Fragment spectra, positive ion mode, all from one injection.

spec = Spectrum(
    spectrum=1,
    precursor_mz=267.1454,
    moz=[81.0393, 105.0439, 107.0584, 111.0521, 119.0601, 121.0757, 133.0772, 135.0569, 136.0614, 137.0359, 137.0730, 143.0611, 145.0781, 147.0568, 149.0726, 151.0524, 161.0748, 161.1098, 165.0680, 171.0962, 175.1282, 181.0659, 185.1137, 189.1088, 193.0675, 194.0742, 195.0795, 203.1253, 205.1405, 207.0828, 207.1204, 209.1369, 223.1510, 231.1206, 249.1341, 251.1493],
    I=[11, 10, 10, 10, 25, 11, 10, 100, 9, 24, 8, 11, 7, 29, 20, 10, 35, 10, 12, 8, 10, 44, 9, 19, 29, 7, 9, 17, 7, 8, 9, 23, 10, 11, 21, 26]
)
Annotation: Precursor loses H2O to 249.1341. Fragments with one fitting formula: 121.0757 C7H9N2+, 119.0601 C7H7N2+, 105.0439 C6H5N2+. Elutes at 4.4 min.

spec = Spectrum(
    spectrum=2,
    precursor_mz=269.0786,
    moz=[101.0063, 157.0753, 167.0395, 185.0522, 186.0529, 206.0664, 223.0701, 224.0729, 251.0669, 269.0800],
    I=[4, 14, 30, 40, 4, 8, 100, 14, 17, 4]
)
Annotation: Precursor loses H2O to 251.0669. Fragments with one fitting formula: 157.0753 C10H9N2+. Elutes at 3.8 min.

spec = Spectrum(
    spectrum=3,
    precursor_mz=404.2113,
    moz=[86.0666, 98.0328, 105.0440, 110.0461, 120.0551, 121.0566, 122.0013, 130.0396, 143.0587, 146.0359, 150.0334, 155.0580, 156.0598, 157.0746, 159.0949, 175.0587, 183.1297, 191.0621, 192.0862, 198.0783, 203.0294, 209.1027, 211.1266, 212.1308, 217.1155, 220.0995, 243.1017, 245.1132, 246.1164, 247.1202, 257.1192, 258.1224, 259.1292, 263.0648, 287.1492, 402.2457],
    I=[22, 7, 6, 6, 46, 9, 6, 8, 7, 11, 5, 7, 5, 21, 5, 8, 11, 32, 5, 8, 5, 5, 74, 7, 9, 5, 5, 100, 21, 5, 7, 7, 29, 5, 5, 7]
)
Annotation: Fragments with one fitting formula: 130.0396 C7H4N3+, 120.0551 C6H6N3+, 105.0440 C6H5N2+. Elutes at 4.1 min.

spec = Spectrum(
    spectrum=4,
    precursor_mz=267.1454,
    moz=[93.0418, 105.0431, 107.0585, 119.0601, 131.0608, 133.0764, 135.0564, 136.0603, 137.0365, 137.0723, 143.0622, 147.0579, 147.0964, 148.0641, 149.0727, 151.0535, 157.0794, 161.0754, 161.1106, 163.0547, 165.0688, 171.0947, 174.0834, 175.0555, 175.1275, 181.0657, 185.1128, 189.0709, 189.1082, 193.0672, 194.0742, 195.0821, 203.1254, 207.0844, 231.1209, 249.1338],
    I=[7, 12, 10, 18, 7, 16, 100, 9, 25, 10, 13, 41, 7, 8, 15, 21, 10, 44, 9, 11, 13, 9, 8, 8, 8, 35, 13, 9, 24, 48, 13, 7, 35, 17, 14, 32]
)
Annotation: Precursor loses H2O to 249.1338. Fragments with one fitting formula: 133.0764 C8H9N2+, 131.0608 C8H7N2+, 119.0601 C7H7N2+. Elutes at 4.4 min.

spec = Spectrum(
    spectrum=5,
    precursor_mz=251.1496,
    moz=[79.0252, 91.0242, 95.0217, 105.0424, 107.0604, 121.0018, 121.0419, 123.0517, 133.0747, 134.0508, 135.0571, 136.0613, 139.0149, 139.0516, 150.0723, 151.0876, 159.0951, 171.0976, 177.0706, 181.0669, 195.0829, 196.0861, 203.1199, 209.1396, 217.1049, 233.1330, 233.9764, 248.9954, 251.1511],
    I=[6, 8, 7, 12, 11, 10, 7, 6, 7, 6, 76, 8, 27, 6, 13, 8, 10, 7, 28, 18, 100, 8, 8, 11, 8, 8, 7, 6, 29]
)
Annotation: Precursor loses C2H2O to 209.1396. Fragments with one fitting formula: 107.0604 C6H7N2+. Elutes at 4.6 min.

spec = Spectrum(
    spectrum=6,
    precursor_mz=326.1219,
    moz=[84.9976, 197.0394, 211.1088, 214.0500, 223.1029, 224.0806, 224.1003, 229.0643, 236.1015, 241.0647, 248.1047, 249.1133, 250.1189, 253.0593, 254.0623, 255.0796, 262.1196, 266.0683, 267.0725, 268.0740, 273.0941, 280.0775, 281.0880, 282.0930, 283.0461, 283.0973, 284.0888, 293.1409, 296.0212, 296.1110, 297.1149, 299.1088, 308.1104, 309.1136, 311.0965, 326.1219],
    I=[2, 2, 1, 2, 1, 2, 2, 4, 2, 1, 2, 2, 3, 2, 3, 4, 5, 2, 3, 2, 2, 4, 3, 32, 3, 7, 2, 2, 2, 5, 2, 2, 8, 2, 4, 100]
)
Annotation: Reads as metal adduct ion. Estimated probability 0.64. Elutes at 3.8 min.

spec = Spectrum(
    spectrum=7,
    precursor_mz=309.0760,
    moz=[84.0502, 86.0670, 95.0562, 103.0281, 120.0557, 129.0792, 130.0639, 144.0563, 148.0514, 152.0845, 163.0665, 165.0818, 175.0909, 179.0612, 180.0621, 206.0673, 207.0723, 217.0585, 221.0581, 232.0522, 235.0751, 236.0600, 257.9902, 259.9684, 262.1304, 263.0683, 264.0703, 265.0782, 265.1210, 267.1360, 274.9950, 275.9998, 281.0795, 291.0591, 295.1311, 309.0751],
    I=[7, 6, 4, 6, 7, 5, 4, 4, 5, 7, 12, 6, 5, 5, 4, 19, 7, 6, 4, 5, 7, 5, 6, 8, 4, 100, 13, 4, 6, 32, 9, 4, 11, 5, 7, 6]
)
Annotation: Best ion formula, uncertain: C18H13O5+. Elutes at 3.5 min.

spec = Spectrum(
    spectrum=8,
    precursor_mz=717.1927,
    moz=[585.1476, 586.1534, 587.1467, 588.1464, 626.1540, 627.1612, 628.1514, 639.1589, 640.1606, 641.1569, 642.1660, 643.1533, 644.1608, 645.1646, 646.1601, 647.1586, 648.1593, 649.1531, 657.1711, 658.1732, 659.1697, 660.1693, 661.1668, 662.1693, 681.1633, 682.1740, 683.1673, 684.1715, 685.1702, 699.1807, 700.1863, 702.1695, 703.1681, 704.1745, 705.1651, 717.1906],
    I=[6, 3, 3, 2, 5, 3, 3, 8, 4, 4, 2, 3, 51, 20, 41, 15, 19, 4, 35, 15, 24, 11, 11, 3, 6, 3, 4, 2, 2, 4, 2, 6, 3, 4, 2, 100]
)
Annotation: Precursor loses C2H4O2 to 657.1711, C5H8O4 to 585.1476. Elutes at 4.2 min.

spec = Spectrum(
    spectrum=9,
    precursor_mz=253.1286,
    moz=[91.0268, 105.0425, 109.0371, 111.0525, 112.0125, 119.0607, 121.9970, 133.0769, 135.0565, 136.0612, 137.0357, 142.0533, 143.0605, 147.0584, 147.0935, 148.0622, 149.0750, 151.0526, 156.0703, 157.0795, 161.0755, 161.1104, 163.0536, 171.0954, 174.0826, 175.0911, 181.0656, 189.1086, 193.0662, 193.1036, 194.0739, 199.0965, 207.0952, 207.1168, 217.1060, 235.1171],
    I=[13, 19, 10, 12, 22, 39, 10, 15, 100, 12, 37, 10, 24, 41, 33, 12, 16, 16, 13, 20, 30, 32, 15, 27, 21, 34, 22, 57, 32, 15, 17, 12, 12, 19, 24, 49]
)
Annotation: Precursor loses H2O to 235.1171, 2 H2O to 217.1060, 3 H2O to 199.0965. Fragments with one fitting formula: 119.0607 C7H7N2+. Elutes at 4.0 min.

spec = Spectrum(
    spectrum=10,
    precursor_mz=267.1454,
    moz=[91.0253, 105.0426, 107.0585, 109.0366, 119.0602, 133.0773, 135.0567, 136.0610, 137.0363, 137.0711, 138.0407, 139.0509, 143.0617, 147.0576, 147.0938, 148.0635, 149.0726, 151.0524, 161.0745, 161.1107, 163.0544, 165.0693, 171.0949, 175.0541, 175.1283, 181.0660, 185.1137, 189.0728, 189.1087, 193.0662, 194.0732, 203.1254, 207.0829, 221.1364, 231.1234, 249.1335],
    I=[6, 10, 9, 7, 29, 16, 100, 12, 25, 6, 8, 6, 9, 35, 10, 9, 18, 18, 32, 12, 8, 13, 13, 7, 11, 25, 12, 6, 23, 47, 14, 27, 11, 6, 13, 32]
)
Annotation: Precursor loses H2O to 249.1335, 2 H2O to 231.1234. Fragments with one fitting formula: 137.0711 C7H9N2O+, 119.0602 C7H7N2+. Elutes at 4.4 min.

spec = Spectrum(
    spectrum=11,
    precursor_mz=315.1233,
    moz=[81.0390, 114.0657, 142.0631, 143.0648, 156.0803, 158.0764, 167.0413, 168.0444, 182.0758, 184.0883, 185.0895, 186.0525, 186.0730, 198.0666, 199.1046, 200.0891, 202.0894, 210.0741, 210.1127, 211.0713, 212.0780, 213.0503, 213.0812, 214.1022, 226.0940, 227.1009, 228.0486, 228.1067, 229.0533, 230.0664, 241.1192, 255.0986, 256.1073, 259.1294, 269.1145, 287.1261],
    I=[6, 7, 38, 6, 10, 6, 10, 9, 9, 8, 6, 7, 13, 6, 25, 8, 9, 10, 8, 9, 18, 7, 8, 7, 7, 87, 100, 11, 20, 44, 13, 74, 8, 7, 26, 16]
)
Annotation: Best ion formula, uncertain: C18H19O5+. Some main peaks are unassigned, so the spectrum may be mixed. Elutes at 3.8 min.

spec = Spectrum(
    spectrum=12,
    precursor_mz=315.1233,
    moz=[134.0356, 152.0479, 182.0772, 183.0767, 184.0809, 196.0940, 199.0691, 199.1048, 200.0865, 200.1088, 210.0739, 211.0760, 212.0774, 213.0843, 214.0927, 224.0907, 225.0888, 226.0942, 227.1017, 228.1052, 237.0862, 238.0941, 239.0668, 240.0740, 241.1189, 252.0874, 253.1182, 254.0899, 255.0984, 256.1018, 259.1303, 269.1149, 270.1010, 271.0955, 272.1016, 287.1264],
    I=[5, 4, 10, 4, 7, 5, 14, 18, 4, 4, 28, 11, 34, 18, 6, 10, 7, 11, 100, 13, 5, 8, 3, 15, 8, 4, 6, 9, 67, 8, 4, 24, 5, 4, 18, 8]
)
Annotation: Best ion formula, uncertain: C18H19O5+. A better scan would help confirm this. Some main peaks are unassigned, so the spectrum may be mixed. Elutes at 3.7 min.

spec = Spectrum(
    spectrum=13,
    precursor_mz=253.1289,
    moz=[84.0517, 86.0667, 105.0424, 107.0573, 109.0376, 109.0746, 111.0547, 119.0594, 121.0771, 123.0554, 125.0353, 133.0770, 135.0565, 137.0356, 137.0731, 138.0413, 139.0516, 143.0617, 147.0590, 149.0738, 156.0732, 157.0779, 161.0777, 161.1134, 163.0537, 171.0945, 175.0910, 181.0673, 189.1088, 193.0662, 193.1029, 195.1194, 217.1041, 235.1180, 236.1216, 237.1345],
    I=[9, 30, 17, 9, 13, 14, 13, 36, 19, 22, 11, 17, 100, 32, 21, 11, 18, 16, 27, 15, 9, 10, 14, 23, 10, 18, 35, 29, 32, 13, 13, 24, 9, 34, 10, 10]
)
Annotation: Precursor loses H2O to 235.1180. Fragments with one fitting formula: 123.0554 C6H7N2O+, 111.0547 C5H7N2O+. Elutes at 4.1 min.

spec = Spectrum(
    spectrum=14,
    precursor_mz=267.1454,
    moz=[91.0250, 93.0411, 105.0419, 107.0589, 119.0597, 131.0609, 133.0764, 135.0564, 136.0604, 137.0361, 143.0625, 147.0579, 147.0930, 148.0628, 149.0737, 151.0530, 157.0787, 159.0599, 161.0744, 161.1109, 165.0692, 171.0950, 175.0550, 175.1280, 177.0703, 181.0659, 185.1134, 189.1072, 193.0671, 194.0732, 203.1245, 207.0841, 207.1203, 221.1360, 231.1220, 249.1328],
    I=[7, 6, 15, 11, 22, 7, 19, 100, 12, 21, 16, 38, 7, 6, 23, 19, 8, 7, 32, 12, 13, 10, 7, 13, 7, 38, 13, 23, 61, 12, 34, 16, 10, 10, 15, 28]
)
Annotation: Fragments with one fitting formula: 133.0764 C8H9N2+, 119.0597 C7H7N2+. Elutes at 4.5 min.

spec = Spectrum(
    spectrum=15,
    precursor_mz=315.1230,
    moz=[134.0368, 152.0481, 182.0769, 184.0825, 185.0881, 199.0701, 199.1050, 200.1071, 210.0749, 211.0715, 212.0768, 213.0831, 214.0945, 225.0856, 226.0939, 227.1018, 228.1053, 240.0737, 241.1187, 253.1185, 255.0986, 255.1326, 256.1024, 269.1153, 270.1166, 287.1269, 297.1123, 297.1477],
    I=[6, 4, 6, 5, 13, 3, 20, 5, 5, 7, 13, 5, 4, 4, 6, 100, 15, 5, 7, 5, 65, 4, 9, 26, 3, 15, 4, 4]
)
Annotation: Best ion formula, uncertain: C18H19O5+. A better scan would help confirm this. Some main peaks are unassigned, so the spectrum may be mixed. Elutes at 3.7 min.

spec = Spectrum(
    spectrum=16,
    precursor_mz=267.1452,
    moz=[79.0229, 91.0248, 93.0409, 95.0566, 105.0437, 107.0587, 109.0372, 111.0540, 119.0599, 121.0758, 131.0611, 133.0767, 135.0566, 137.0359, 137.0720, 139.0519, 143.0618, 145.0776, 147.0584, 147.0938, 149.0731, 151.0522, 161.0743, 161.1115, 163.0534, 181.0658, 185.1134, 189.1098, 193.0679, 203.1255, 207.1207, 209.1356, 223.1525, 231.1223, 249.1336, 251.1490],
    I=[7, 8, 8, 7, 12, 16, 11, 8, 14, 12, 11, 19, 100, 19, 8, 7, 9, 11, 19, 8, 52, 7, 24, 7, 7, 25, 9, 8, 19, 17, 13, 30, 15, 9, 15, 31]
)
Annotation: Precursor loses H2O to 249.1336. Fragments with one fitting formula: 121.0758 C7H9N2+, 119.0599 C7H7N2+. Elutes at 4.3 min.

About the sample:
Organism or sample type: Amycolatopsis sp. AA4
Mass spectrometer: impact HD
Preparation in this study: Culture on ISP2 agar 4 days, extracted with 50% MeOH/water, freeze-dried and resuspended; UltiMate 3000 UPLC, Kinetex 1.7 um C18 column, Bruker Maxis Impact Q-TOF, ESI positive.
Method: C18 reversed phase, positive ESI, Q-TOF (impact HD)
Time: 4 days
Extract: 50% methanol in water
Strain: AA4
Medium: ISP2 agar
Genome: CP024894
Dataset: Amycolatopsis sp AA4 - small dataset
Keywords: Amycolatopsis, Actinobacteria
Repository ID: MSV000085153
